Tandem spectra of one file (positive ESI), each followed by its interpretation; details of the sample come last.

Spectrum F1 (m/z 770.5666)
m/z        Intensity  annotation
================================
184.0364   100        C4H11NO5P+
646.4985   18
645.5048   16
Annotation: Ion formula probably C43H81NO8P+. RT = 1069 s

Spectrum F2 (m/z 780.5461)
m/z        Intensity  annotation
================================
597.4848   100
146.9815   91         C2H5NaO4P+
575.5025   46
721.4774   30         C39H71NaO8P+
184.0730   21
780.5509   12         C42H80NNaO8P+ (precursor)
465.2371   6          C23H39NaO6P+
Annotation: Likely formula C42H80NO8P ([M+Na]+, ion C42H80NNaO8P+). Likely class: Glycerophospholipids. Confidence 0.83. RT = 1126 s

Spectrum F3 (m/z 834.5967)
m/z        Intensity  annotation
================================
183.9907   100        C7H5O4P+•
775.4512   52
774.4715   37
651.4783   10
650.4982   9
773.4584   4
649.5195   2
Annotation: Ion formula probably C48H85NO8P+. This scan alone may not settle the call. Confidence 0.72. RT = 1166 s

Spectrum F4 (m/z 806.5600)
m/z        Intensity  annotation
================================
623.5001   100
747.4937   62         C41H73NaO8P+
146.9817   44         C2H5NaO4P+
806.5668   38         C44H82NNaO8P+ (precursor)
601.5189   23
184.0732   8
491.2529   3
Annotation: Likely the lipid PC 36:3 (C44H82NO8P, [M+Na]+). Confidence 0.84. RT = 1153 s

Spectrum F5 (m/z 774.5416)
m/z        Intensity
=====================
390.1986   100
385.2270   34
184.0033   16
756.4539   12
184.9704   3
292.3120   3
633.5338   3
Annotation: Ion formula C45H77NO7P+; adduct and structure open. Likely class: Glycerophospholipids. This scan alone may not settle the call. Confidence 0.97. RT = 1171 s

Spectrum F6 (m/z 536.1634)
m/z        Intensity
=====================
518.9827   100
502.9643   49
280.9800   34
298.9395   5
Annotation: Likely siloxane background ion. This scan alone may not settle the call. Confidence 0.93. RT = 1092 s

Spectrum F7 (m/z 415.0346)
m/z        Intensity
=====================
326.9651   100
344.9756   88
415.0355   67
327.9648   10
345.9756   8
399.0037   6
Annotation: Likely inorganic or metal-containing ion. Confidence 0.80. RT = 1103 s

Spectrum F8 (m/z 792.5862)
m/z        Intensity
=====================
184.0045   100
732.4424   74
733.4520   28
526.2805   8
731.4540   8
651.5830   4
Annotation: Ion formula probably C46H83NO7P+. This scan alone may not settle the call. Much of the strong signal is not assigned to this ion. RT = 1175 s

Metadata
Acquired on: LTQ Velos ETD
Preparation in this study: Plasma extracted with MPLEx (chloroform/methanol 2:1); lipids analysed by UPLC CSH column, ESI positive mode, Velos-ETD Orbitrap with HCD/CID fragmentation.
Method: LC-MS/MS lipidomics, positive mode
Run type: pooled QC
Dataset: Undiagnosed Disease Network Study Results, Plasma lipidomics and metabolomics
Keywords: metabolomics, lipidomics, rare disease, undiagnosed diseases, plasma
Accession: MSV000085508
